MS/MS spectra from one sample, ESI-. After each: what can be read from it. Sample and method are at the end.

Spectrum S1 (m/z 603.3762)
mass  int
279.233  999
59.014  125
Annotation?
Tentative formulas, best first: C32H51N4O7- (92% of fragment height). Small ions: 59.014 C2H3O2-. Energy setting: 27.5.

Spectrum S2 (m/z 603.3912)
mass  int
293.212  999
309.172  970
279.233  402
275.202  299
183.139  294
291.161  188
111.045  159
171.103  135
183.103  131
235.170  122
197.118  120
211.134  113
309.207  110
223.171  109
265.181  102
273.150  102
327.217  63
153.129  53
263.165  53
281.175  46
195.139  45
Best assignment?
Tentative composition C35H55O8-. (p = 0.80). Energy setting: 27.5.

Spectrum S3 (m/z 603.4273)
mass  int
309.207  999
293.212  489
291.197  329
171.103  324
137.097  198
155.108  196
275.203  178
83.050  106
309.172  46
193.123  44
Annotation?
Small ions: 171.103 C9H15O3-, 155.108 C9H15O2-, 83.050 C5H7O-. Energy setting: 27.5.

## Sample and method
Species named by the depositors: Coptis chinensis
Mass spectrometer: Q Exactive
Study: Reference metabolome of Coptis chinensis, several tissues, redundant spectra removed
